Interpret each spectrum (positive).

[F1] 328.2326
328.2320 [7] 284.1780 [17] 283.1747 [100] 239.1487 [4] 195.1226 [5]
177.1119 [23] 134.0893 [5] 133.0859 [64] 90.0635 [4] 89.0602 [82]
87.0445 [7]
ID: [M+NH4]+ of C14H30O7; best candidate, uncertain: CCOCCOCCOCCOCCOCCOCCO. Class: Organooxygen compounds. (p = 0.62). tR 1.6 min.
Peak formulas, by exact mass: 328.2320 = precursor; 283.1747 = C12H27O7+ loss of C2H7N; 239.1487 = C10H23O6+ loss of C4H11NO; 195.1226 = C8H19O5+ loss of C6H15NO2; 177.1119 = C8H17O4+ loss of C6H17NO3; 133.0859 = C6H13O3+ loss of C8H21NO4; 89.0602 = C4H9O2+; 87.0445 = C4H7O2+
Structure candidates for C14H30O7 [M+NH4]+, most likely first: 62% CCOCCOCCOCCOCCOCCOCCO; 38% not listed

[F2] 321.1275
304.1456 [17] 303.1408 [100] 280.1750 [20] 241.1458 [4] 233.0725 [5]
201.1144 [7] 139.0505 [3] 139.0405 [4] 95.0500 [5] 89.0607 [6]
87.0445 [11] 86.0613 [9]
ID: Low-mass fragments fit 89.0607 C4H9O2+, 87.0445 C4H7O2+. tR 1.6 min.

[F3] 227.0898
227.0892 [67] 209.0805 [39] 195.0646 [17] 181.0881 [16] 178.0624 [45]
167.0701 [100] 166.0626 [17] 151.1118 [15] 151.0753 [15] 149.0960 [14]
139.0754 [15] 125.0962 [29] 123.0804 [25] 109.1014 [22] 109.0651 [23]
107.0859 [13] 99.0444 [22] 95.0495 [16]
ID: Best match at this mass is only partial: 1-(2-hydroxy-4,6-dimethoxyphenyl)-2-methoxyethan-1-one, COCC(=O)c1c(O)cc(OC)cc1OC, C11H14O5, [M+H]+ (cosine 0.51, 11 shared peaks). Losses from the precursor: H2O to 209.0805, CH4O to 195.0646, C2H4O2 to 167.0701. Low-mass fragments fit 109.1014 C8H13+, 109.0651 C7H9O+, 107.0859 C8H11+, 99.0444 C5H7O2+, 95.0495 C6H7O+. tR 1.6 min.

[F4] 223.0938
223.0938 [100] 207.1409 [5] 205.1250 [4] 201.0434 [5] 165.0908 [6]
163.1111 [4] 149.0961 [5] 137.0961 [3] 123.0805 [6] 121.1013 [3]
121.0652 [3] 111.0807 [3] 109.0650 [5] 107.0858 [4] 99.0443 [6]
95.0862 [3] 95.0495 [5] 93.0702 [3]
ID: Best ion formula, uncertain: C10H16NaO4+. (p = 0.57). tR 1.6 min.
Peak formulas, by exact mass: 223.0938 = precursor; 165.0908 = C10H13O2+ loss of H3NaO2; 149.0961 = C10H13O+ loss of H3NaO3; 137.0961 = C9H13O+ loss of CH3NaO3; 123.0805 = C8H11O+ loss of C2H5NaO3; 121.1013 = C9H13+ loss of CH3NaO4; 121.0652 = C8H9O+ loss of C2H7NaO3; 111.0807 = C7H11O+ loss of C3H5NaO3; 109.0650 = C7H9O+ loss of C3H7NaO3; 107.0858 = C8H11+ loss of C2H5NaO4; 99.0443 = C5H7O2+ loss of C5H9NaO2; 95.0862 = C7H11+ loss of C3H5NaO4; 95.0495 = C6H7O+ loss of C4H9NaO3; 93.0702 = C7H9+ loss of C3H7NaO4

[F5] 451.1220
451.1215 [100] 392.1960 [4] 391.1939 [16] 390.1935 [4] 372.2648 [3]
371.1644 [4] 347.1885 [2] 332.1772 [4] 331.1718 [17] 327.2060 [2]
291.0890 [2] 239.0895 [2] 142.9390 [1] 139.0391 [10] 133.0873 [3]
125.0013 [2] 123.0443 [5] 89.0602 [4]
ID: Losses from the precursor: SO3 to 371.1644. Low-mass fragments fit 123.0443 C7H7O2+, 89.0602 C4H9O2+. tR 1.7 min.

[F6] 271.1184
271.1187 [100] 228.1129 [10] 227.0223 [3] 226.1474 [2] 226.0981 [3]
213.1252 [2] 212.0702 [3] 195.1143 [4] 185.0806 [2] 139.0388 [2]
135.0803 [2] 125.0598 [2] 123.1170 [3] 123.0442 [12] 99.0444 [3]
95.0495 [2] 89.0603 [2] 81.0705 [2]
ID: Losses from the precursor: HNCO to 228.1129, CH3NO to 226.0981, C6H10O4 to 125.0598. Low-mass fragments fit 123.1170 C9H15+, 99.0444 C5H7O2+, 95.0495 C6H7O+, 89.0603 C4H9O2+, 81.0705 C6H9+. tR 1.7 min.

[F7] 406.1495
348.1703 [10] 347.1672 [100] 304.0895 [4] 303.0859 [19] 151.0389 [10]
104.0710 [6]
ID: Best ion formula, uncertain: C20H24NO8+. Much of the strong signal is not assigned to this ion. tR 1.7 min.

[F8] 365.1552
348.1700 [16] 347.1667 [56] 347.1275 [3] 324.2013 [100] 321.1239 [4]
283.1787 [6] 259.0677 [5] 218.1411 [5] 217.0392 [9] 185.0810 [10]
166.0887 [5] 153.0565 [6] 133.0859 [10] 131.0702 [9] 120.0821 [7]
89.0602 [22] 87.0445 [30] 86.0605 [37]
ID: Low-mass fragments fit 89.0602 C4H9O2+, 87.0445 C4H7O2+, 86.0605 C4H8NO+. tR 1.7 min.

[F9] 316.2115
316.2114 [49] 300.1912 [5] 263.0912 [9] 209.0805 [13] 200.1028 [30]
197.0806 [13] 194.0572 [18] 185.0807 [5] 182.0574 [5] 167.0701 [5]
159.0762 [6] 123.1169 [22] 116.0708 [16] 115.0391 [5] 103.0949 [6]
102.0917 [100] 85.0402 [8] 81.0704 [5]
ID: Ion C16H30NO5+, likely [M+H]+ of C16H29NO5; structure open. (p = 0.84). tR 1.7 min.
Peak formulas, by exact mass: 316.2114 = precursor; 185.0807 = C9H13O4+ loss of C7H17NO; 167.0701 = C9H11O3+ loss of C7H19NO2; 123.1169 = C9H15+ loss of C7H15NO5; 116.0708 = C5H10NO2+; 115.0391 = C5H7O3+; 102.0917 = C5H12NO+; 81.0704 = C6H9+
Structure candidates for C16H29NO5 [M+H]+, most likely first: 13% COC(=O)CCC(=O)OCCN1C(C)(C)CC(O)CC1(C)C; 87% not listed

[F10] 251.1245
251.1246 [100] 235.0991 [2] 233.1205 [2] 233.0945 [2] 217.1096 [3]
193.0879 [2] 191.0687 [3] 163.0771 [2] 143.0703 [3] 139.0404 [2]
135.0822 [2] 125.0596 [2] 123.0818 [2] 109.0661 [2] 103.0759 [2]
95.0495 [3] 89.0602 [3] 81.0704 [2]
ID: Ion formula C12H20NaO4+; adduct and structure open. A better scan would help confirm this. tR 1.7 min.

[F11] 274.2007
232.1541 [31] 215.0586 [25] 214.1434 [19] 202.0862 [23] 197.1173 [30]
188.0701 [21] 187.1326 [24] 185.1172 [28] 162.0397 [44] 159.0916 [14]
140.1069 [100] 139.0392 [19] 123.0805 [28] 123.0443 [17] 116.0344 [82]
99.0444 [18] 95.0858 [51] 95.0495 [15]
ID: Best ion formula, uncertain: C14H28NO4+. A better scan would help confirm this. (p = 0.78). tR 1.7 min.
Peak formulas, by exact mass: 232.1541 = C11H22NO4+ loss of C3H6; 214.1434 = C11H20NO3+ loss of C3H8O; 197.1173 = C11H17O3+ loss of C3H11NO; 187.1326 = C10H19O3+ loss of C4H9NO; 185.1172 = C10H17O3+ loss of C4H11NO; 140.1069 = C8H14NO+ loss of C6H14O3; 139.0392 = C7H7O3+ loss of C7H21NO; 123.0805 = C8H11O+ loss of C6H17NO3; 123.0443 = C7H7O2+ loss of C7H21NO2; 116.0344 = C4H6NO3+ loss of C10H22O; 99.0444 = C5H7O2+ loss of C9H21NO2; 95.0858 = C7H11+ loss of C7H17NO4; 95.0495 = C6H7O+ loss of C8H21NO3

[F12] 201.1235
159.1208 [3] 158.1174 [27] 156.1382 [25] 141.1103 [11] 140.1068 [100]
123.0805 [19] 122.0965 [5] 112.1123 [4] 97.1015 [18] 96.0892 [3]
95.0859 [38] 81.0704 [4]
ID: Best ion formula, uncertain: C9H17N2O3+. A better scan would help confirm this. (p = 0.82). tR 1.7 min.
Peak formulas, by exact mass: 158.1174 = C8H16NO2+ loss of HNCO; 140.1068 = C8H14NO+ loss of CH3NO2; 123.0805 = C8H11O+ loss of CH6N2O2; 122.0965 = C8H12N+ loss of CH5NO3; 112.1123 = C7H14N+ loss of C2H3NO3; 97.1015 = C7H13+ loss of C2H4N2O3; 95.0859 = C7H11+ loss of C2H6N2O3; 81.0704 = C6H9+ loss of C3H8N2O3

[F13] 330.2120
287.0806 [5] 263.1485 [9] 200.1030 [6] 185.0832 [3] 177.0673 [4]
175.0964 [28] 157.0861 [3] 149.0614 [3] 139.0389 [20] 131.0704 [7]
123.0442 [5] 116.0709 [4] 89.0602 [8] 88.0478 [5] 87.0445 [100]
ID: Best ion formula, uncertain: C13H32NO8+. Another ion of the same compound would help confirm this. (p = 0.69). tR 1.7 min.
Peak formulas, by exact mass: 263.1485 = C12H23O6+ loss of CH9NO2; 175.0964 = C8H15O4+ loss of C5H17NO4; 139.0389 = C7H7O3+ loss of C6H25NO5; 131.0704 = C6H11O3+ loss of C7H21NO5; 123.0442 = C7H7O2+; 89.0602 = C4H9O2+; 87.0445 = C4H7O2+

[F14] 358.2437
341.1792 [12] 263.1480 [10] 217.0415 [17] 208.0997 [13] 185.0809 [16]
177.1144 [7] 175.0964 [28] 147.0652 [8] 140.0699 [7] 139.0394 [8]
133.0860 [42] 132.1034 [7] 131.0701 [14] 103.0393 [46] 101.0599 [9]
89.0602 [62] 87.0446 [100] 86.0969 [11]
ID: Best ion formula, uncertain: C15H36NO8+. (p = 0.61). tR 1.7 min.
Peak formulas, by exact mass: 263.1480 = C12H23O6+ loss of C3H13NO2; 185.0809 = C9H13O4+ loss of C6H23NO4; 175.0964 = C8H15O4+ loss of C7H21NO4; 147.0652 = C6H11O4+; 139.0394 = C7H7O3+; 133.0860 = C6H13O3+; 131.0701 = C6H11O3+; 103.0393 = C4H7O3+; 101.0599 = C5H9O2+; 89.0602 = C4H9O2+; 87.0446 = C4H7O2+

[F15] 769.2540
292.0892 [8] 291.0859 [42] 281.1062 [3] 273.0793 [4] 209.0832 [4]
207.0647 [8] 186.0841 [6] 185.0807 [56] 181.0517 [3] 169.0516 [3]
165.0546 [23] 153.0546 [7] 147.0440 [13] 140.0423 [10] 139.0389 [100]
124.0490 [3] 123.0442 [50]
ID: Best ion formula, uncertain: C35H45O19+. (p = 0.67). tR 1.8 min.
Peak formulas, by exact mass: 291.0859 = C15H15O6+; 207.0647 = C11H11O4+; 185.0807 = C9H13O4+; 165.0546 = C9H9O3+; 153.0546 = C8H9O3+; 147.0440 = C9H7O2+; 139.0389 = C7H7O3+; 123.0442 = C7H7O2+

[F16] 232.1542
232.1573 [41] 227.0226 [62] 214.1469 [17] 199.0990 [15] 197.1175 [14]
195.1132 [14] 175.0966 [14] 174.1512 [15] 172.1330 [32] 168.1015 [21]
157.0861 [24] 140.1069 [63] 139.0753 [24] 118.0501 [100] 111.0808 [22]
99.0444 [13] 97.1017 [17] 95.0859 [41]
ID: Best ion formula, uncertain: C11H22NO4+. (p = 0.81). tR 1.8 min.
Peak formulas, by exact mass: 232.1573 = precursor; 197.1175 = C11H17O3+ loss of H2O + NH3; 175.0966 = C8H15O4+ loss of C3H7N; 172.1330 = C9H18NO2+ loss of C2H4O2; 168.1015 = C9H14NO2+ loss of C2H8O2; 157.0861 = C8H13O3+ loss of C3H9NO; 140.1069 = C8H14NO+ loss of C3H8O3; 139.0753 = C8H11O2+ loss of C3H11NO2; 118.0501 = C4H8NO3+ loss of C7H14O; 111.0808 = C7H11O+ loss of C4H11NO3; 99.0444 = C5H7O2+ loss of C6H15NO2; 97.1017 = C7H13+ loss of C4H9NO4; 95.0859 = C7H11+ loss of C4H11NO4

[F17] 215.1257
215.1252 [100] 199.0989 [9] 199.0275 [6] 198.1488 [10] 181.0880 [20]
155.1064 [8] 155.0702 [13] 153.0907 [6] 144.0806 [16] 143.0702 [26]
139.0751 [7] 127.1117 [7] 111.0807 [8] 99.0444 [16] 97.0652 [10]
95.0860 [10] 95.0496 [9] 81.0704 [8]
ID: Ion formula C7H15N6O2+; adduct and structure open. Possibly formed in the source. tR 1.8 min.

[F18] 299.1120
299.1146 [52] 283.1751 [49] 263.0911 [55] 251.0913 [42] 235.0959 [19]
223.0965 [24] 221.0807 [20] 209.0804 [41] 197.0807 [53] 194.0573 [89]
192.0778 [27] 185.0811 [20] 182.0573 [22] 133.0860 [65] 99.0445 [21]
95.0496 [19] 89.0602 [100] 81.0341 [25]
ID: Ion C14H19O7+, likely [M+H]+ of C14H18O7; structure open. (p = 0.81). tR 1.8 min.
Peak formulas, by exact mass: 299.1146 = precursor; 263.0911 = C14H15O5+ loss of 2 H2O; 251.0913 = C13H15O5+ loss of CH4O2; 235.0959 = C13H15O4+ loss of CH2O2 + H2O; 223.0965 = C12H15O4+ loss of C2H4O3; 221.0807 = C12H13O4+ loss of C2H6O3; 209.0804 = C11H13O4+ loss of C3H6O3; 197.0807 = C10H13O4+ loss of C4H6O3; 194.0573 = C10H10O4+•; 192.0778 = C11H12O3+•; 185.0811 = C9H13O4+ loss of C5H6O3; 182.0573 = C9H10O4+•; 133.0860 = C6H13O3+ loss of C8H6O4; 99.0445 = C5H7O2+; 95.0496 = C6H7O+; 89.0602 = C4H9O2+; 81.0341 = C5H5O+

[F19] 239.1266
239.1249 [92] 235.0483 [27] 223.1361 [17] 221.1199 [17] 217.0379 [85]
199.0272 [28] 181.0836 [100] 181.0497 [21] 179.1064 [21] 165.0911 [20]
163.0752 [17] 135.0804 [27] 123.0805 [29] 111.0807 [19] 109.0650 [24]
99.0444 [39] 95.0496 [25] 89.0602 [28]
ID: Best ion formula, uncertain: C11H20NaO4+. A better scan would help confirm this. (p = 0.62). tR 1.8 min.
Peak formulas, by exact mass: 239.1249 = precursor; 181.0836 = C8H14NaO3+ loss of C3H6O; 179.1064 = C11H15O2+ loss of H5NaO2; 165.0911 = C10H13O2+ loss of CH7NaO2; 135.0804 = C9H11O+ loss of C2H9NaO3; 123.0805 = C8H11O+ loss of C3H9NaO3; 111.0807 = C7H11O+ loss of C4H9NaO3; 109.0650 = C7H9O+ loss of C4H11NaO3; 99.0444 = C5H7O2+ loss of C6H13NaO2; 95.0496 = C6H7O+ loss of C5H13NaO3; 89.0602 = C4H9O2+ loss of C7H11NaO2

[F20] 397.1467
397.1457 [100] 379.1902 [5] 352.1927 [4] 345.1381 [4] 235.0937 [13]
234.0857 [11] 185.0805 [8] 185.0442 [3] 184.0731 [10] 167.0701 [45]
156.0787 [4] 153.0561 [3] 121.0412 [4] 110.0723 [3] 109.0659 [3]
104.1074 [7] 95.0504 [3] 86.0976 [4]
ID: Ion C17H26NaO9+, likely [M+Na]+ of C17H26O9; structure open. (p = 0.73). tR 1.8 min.
Peak formulas, by exact mass: 397.1457 = precursor; 235.0937 = C11H16NaO4+ loss of C6H10O5; 234.0857 = C11H15NaO4+•; 185.0805 = C9H13O4+; 185.0442 = C8H9O5+; 184.0731 = C9H12O4+•; 167.0701 = C9H11O3+; 109.0659 = C7H9O+
Structure candidates for C17H26O9 [M+Na]+, most likely first: 25% Dihydrosyringin, COc1cc(CCCO)cc(OC)c1OC1OC(CO)C(O)C(O)C1O; 75% not listed

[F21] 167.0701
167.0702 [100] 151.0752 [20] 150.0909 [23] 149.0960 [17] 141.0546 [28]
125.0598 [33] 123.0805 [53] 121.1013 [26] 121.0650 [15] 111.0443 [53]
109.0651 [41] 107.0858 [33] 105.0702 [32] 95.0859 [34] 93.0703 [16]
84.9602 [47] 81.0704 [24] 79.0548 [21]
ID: Ion C9H11O3+, likely [M+H]+ of C9H10O3; structure open. (p = 0.75). tR 1.8 min.
Peak formulas, by exact mass: 167.0702 = precursor; 141.0546 = C7H9O3+ loss of C2H2; 125.0598 = C7H9O2+ loss of C2H2O; 123.0805 = C8H11O+ loss of CO2; 121.0650 = C8H9O+ loss of CH2O2; 111.0443 = C6H7O2+ loss of C3H4O; 109.0651 = C7H9O+ loss of C2H2O2; 105.0702 = C8H9+ loss of CH2O3; 95.0859 = C7H11+ loss of C2O3; 93.0703 = C7H9+ loss of C2H2O3; 81.0704 = C6H9+ loss of C3H2O3; 79.0548 = C6H7+ loss of C3H4O3
Structure candidates for C9H10O3 [M+H]+, most likely first: 4% Acetovanillone, COc1cc(C(C)=O)ccc1O; 3% 3-(4-hydroxyphenyl)propionic acid, O=C(O)CCc1ccc(O)cc1; 3% 2-methyl-3,5-dioxatricyclo[5.2.1.02,6]dec-8-en-4-one, CC12OC(=O)OC1C1C=CC2C1; 90% not listed

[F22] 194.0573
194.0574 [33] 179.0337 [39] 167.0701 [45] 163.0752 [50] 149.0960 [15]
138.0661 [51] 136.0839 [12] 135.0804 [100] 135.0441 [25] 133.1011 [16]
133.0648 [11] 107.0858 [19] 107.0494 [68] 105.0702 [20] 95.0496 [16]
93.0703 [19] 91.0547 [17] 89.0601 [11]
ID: Low-mass fragments fit 138.0661 C6H8N3O+, 95.0496 C6H7O+, 91.0547 C7H7+, 89.0601 C4H9O2+. tR 1.9 min.

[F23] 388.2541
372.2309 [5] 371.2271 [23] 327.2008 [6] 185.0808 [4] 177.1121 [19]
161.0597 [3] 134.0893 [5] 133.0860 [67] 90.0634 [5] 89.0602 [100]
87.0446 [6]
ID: Likely Octaethylene glycol, OCCOCCOCCOCCOCCOCCOCCOCCO (C16H34O9, [M+NH4]+). Class: Organooxygen compounds. (p = 0.89). tR 1.9 min.
Peak formulas, by exact mass: 371.2271 = C16H35O9+ loss of NH3; 327.2008 = C14H31O8+ (piece *OCCOCCOCCOCCOCCOCCOCCO); 177.1121 = C8H17O4+ (piece *CCOCCOCCOCCO); 133.0860 = C6H13O3+ (piece *CCOCCOCCO); 89.0602 = C4H9O2+ (piece *CCOCCO); 87.0446 = C4H7O2+
Structure candidates for C16H34O9 [M+NH4]+, most likely first: 89% Octaethylene glycol, OCCOCCOCCOCCOCCOCCOCCOCCO; 11% not listed

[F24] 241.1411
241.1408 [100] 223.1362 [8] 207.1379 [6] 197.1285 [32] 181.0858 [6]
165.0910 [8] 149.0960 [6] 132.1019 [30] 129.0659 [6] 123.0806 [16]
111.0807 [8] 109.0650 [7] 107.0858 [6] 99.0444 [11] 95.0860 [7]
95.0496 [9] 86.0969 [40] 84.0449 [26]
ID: Low-mass fragments fit 86.0969 C5H12N+. tR 1.9 min.

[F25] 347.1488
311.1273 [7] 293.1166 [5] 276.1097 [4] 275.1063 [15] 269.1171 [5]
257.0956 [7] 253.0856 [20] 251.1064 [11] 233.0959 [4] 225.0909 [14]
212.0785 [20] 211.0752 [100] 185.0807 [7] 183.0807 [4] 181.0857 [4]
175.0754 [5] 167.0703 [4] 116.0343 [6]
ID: Tentatively Oc1ccc2cc1-c1cc(ccc1O)CC(O)C(O)CC(O)C(O)C2 or a related isomer (C19H22O6, [M+H]+). (p = 0.51). tR 2.0 min.
Peak formulas, by exact mass: 311.1273 = C19H19O4+ loss of 2 H2O; 293.1166 = C19H17O3+ loss of 3 H2O; 275.1063 = C19H15O2+ loss of H8O4; 269.1171 = C17H17O3+ loss of C2H6O3; 257.0956 = C19H13O+ loss of H10O5; 253.0856 = C16H13O3+ loss of C3H10O3; 251.1064 = C17H15O2+ loss of C2H8O4; 225.0909 = C15H13O2+ loss of C4H10O4; 211.0752 = C14H11O2+ loss of C5H12O4; 185.0807 = C9H13O4+ loss of C10H10O2; 175.0754 = C11H11O2+ loss of C8H12O4; 167.0703 = C9H11O3+ loss of C10H12O3
Structure candidates for C19H22O6 [M+H]+, most likely first: 35% Oc1ccc2cc1-c1cc(ccc1O)CC(O)C(O)CC(O)C(O)C2; 11% Oc1ccc2cc1-c1cc(ccc1O)CC(O)C(O)C(O)CC(O)C2; 54% not listed

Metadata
Listed for the study as a whole: Homo sapiens, environmental samples
Instrument: Orbitrap (Q-Exactive)
Study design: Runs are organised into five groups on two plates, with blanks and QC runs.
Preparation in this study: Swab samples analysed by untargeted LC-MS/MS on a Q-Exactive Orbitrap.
Material: swab
Repository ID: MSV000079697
